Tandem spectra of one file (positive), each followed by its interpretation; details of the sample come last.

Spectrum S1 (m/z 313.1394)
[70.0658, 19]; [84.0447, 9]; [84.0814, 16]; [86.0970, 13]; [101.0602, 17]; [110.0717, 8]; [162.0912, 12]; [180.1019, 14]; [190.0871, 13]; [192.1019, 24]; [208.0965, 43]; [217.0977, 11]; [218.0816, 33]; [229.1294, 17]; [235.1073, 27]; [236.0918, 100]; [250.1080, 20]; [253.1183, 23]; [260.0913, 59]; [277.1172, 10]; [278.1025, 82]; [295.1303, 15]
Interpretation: Neutral losses: H2O to 295.1303, H2O + NH3 to 278.1025, C2H4O2 to 253.1183. Likely formula C14H20N2O6 ([M+H]+, ion C14H21N2O6+). Confidence 0.81. Eluted at 82 s.

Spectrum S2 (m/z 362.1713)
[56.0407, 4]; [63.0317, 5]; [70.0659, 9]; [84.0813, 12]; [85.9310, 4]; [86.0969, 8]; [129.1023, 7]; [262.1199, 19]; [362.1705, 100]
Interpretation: Small ions: 129.1023 C6H13N2O+, 86.0969 C5H12N+, 84.0813 C5H10N+, 70.0659 C4H8N+. Possible markers: 86.0969 (leucine or isoleucine immonium), 84.0813 (lysine or pipecolate immonium), 70.0659 (proline immonium). Formula candidates: C18H24N3O5+ (82% of fragment height). If right, neutral C18H23N3O5, [M+H]+. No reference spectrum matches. Eluted at 89 s.

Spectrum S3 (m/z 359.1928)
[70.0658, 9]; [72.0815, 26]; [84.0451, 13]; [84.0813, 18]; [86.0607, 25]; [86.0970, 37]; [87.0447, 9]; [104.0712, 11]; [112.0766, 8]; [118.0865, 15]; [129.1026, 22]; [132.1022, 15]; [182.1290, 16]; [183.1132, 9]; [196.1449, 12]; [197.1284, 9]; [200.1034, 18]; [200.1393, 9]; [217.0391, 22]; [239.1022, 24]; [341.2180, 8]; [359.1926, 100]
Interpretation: Likely formula C15H26N4O6 ([M+H]+, ion C15H27N4O6+). Confidence 0.90. Eluted at 93 s.

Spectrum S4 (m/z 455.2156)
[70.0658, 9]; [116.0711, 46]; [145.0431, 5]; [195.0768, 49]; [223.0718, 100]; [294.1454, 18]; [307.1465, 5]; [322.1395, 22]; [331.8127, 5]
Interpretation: Small ions: 116.0711 C5H10NO2+, 70.0658 C4H8N+. Formula candidates: C23H32N2NaO6+ (80% of fragment height). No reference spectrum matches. Eluted at 96 s.

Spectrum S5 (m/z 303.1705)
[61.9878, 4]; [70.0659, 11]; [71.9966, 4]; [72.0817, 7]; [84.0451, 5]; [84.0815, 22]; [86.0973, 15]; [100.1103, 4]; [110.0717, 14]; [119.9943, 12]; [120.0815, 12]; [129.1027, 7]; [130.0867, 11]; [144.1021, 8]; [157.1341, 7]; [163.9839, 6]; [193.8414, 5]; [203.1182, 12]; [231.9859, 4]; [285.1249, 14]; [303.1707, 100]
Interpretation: Ion formula probably C17H23N2O3+. Confidence 0.70. Eluted at 112 s.

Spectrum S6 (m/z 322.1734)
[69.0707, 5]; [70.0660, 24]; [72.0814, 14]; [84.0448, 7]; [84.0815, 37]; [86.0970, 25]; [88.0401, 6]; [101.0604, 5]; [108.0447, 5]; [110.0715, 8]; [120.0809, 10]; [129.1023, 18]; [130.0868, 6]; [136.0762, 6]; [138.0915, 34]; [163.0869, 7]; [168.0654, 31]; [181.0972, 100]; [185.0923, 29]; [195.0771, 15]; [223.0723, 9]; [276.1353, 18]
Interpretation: Ion formula probably C14H25N3NaO4+. Another ion of the same compound would help confirm this. Confidence 0.61. Eluted at 122 s.

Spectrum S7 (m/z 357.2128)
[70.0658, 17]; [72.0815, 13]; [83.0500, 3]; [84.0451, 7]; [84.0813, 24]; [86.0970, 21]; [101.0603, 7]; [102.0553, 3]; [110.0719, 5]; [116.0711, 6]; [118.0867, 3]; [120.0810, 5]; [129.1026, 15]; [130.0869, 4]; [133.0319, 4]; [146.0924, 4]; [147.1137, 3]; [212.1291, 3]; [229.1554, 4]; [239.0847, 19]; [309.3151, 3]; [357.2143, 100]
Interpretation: Small ions: 129.1026 C6H13N2O+, 86.0970 C5H12N+, 84.0813 C5H10N+, 72.0815 C4H10N+, 70.0658 C4H8N+. Possible markers: 86.0970 (leucine or isoleucine immonium), 84.0813 (lysine or pipecolate immonium), 70.0658 (proline immonium). No confident formula. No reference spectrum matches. Eluted at 123 s.

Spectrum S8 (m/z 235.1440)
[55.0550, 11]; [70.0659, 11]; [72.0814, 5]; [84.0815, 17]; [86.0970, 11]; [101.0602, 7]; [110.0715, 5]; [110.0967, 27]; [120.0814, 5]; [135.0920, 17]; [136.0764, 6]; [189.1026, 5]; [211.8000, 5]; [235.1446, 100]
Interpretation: Neutral losses: C2H6O to 189.1026. Ion formula probably C13H19N2O2+. Confidence 0.86. Eluted at 124 s.

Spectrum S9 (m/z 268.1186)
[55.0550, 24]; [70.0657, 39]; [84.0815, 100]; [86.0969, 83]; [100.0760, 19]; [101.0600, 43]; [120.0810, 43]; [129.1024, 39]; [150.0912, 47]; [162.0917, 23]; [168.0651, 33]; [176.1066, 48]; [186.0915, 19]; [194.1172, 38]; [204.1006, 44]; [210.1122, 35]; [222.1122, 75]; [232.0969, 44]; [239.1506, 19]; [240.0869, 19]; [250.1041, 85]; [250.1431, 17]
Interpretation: Neutral losses: C2H4 to 240.0869, 2 H2O to 232.0969. Small ions: 120.0810 C8H10N+, 101.0600 C5H9O2+, 86.0969 C5H12N+, 84.0815 C5H10N+, 70.0657 C4H8N+. Possible markers: 120.0810 (phenylalanine immonium), 86.0969 (leucine or isoleucine immonium), 84.0815 (lysine or pipecolate immonium). No confident formula. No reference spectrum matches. Eluted at 124 s.

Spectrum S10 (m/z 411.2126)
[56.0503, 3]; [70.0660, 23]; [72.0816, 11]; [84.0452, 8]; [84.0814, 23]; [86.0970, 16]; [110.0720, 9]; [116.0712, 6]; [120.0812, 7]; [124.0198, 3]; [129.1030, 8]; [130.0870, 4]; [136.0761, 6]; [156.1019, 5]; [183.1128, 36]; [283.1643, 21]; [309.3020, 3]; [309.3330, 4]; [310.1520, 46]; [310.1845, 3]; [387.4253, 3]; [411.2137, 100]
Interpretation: Small ions: 129.1030 C6H13N2O+, 120.0812 C8H10N+, 86.0970 C5H12N+, 84.0814 C5H10N+, 72.0816 C4H10N+. Possible markers: 86.0970 (leucine or isoleucine immonium), 84.0814 (lysine or pipecolate immonium). Formula candidates: C20H31N2O7+ (69% of fragment height). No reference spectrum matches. Eluted at 128 s.

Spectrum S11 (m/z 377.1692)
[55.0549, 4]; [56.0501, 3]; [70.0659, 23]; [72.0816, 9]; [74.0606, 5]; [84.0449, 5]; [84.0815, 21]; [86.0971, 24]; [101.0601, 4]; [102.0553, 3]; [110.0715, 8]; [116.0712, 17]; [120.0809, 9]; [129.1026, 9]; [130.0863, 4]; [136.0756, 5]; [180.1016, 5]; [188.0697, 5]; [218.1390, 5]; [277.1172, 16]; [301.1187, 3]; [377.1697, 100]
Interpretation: Small ions: 129.1026 C6H13N2O+, 116.0712 C5H10NO2+, 86.0971 C5H12N+, 84.0815 C5H10N+, 70.0659 C4H8N+. Possible markers: 86.0971 (leucine or isoleucine immonium), 84.0815 (lysine or pipecolate immonium), 70.0659 (proline immonium). No confident formula. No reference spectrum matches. Eluted at 129 s.

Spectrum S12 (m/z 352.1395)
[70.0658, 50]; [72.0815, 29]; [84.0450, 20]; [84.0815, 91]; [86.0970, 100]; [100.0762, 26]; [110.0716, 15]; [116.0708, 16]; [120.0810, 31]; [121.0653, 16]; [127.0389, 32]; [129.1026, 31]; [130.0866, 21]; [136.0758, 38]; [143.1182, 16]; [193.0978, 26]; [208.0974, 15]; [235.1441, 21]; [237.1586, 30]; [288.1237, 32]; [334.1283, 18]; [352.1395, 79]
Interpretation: Neutral losses: CH2O2 + H2O to 288.1237. Likely formula C17H21NO7 ([M+H]+, ion C17H22NO7+). Confidence 0.89. Eluted at 133 s.

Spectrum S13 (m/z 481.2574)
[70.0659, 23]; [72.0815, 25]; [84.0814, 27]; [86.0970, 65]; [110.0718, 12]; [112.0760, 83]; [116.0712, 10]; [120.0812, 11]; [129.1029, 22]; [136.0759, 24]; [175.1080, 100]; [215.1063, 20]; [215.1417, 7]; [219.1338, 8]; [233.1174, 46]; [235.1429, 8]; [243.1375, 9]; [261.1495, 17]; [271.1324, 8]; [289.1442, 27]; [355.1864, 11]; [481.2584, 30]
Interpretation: Small ions: 136.0759 C8H10NO+, 112.0760 C6H10NO+, 86.0970 C5H12N+, 84.0814 C5H10N+, 72.0815 C4H10N+. Possible markers: 136.0759 (tyrosine immonium), 86.0970 (leucine or isoleucine immonium), 84.0814 (lysine or pipecolate immonium). No confident formula. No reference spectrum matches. Eluted at 136 s.

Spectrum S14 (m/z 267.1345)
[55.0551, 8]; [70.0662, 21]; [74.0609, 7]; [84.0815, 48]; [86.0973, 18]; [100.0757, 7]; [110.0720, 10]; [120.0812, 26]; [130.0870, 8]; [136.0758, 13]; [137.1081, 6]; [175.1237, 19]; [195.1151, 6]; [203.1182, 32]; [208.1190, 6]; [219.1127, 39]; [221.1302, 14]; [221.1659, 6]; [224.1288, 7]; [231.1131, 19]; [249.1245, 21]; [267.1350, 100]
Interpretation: Neutral losses: H2O to 249.1245, 2 H2O to 231.1131, CH2O2 to 221.1302, CH2O2 + H2O to 203.1182. Peaks explained: 219.1127 C12H15N2O2+, 203.1182 C12H15N2O+, 84.0815 C5H10N+. Ion formula probably C13H19N2O4+. Confidence 0.55. Eluted at 136 s.

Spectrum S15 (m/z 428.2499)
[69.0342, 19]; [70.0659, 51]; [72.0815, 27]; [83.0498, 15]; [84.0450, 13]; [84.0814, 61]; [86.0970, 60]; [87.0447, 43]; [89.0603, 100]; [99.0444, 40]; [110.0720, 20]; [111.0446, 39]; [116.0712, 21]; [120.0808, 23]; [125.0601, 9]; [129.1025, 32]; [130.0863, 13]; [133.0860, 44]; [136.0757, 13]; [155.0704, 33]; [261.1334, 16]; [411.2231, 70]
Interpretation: Neutral losses: NH3 to 411.2231. Ion formula probably C18H38NO10+. Another ion of the same compound would help confirm this. Confidence 0.57. Eluted at 139 s.

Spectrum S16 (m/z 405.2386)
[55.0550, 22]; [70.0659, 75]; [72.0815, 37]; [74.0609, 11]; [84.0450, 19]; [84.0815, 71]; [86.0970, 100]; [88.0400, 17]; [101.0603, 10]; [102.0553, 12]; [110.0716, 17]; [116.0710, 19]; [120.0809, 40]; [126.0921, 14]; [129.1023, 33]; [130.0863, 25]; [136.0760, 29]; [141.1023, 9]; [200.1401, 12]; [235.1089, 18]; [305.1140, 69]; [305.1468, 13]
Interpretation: Small ions: 120.0809 C8H10N+, 86.0970 C5H12N+, 84.0815 C5H10N+, 72.0815 C4H10N+, 70.0659 C4H8N+. Possible markers: 120.0809 (phenylalanine immonium), 86.0970 (leucine or isoleucine immonium), 84.0815 (lysine or pipecolate immonium). Formula candidates: C22H33N2O5+ (82% of fragment height). If right, neutral C22H32N2O5, [M+H]+. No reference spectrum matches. Eluted at 140 s.

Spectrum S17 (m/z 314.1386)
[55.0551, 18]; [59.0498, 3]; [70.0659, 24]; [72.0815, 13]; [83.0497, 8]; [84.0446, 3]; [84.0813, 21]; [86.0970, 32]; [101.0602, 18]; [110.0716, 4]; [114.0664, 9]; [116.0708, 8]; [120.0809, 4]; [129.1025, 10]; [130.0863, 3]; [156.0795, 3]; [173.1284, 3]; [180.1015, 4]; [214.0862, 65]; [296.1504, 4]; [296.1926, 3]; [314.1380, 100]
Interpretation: Ion formula probably C18H20NO4+. Confidence 0.79. Eluted at 143 s.
Ranked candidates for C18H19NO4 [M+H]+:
  0.15 cassiarin B, COC(=O)CCCn1c(C)cc2cc(=O)cc3oc(C)cc1c23
  0.85 not listed

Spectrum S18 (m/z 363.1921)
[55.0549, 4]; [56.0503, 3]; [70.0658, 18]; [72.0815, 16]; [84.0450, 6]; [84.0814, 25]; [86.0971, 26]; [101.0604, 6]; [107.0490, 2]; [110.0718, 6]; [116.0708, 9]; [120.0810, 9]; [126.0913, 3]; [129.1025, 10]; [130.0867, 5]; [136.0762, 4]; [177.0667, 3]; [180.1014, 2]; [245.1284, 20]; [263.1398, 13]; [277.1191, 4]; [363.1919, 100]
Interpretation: Likely formula C19H26N2O5 ([M+H]+, ion C19H27N2O5+). Class: Carboxylic acids and derivatives. This scan alone may not settle the call. Confidence 0.87. Eluted at 144 s.

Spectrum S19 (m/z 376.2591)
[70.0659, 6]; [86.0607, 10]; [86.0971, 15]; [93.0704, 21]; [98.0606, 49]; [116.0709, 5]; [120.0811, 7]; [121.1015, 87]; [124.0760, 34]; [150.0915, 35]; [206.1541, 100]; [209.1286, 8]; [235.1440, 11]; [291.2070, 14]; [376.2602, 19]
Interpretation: Ion formula probably C21H34N3O3+. Another ion of the same compound would help confirm this. Confidence 0.76. Eluted at 155 s.

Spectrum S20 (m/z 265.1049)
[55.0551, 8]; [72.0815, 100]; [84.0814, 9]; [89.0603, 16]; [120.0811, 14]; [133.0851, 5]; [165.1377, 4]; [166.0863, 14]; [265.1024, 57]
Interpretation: Small ions: 120.0811 C8H10N+, 89.0603 C4H9O2+, 84.0814 C5H10N+, 72.0815 C4H10N+. Possible markers: 89.0603 (polyethylene glycol unit). No confident formula. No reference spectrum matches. Eluted at 156 s.

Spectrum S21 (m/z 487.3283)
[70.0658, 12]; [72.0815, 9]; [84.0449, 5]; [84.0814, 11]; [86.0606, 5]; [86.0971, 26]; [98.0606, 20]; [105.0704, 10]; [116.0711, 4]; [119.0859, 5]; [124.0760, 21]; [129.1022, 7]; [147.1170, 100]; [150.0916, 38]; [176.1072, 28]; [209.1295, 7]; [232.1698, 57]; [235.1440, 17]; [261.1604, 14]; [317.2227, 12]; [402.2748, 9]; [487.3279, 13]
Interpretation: Fragment formulas: 232.1698 C15H22NO+, 176.1072 C11H14NO+, 150.0916 C9H12NO+, 147.1170 C11H15+, 124.0760 C7H10NO+, 86.0971 C5H12N+. Ion formula probably C27H43N4O4+. Confidence 0.53. Eluted at 162 s.

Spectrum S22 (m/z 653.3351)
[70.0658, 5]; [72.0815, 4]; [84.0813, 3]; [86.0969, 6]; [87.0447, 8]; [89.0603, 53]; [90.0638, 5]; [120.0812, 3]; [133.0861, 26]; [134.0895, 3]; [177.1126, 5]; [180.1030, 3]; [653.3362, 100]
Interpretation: Small ions: 133.0861 C6H13O3+, 89.0603 C4H9O2+, 87.0447 C4H7O2+, 86.0969 C5H12N+, 70.0658 C4H8N+. Possible markers: 133.0861 (polyethylene glycol unit), 89.0603 (polyethylene glycol unit). No confident formula. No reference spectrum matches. Eluted at 166 s.

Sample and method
Sample origin: Homo sapiens
MS platform: Q Exactive
Study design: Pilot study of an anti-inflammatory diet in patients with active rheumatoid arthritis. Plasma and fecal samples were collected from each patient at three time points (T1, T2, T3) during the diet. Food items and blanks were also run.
Sample: method: C18 reverse phase, ESI positive, Q Exactive; clinical group: rheumatoid arthritis; material: feces; extract: methanol-water (1:1); time: visit T2; treatment: anti-inflammatory diet
Dataset: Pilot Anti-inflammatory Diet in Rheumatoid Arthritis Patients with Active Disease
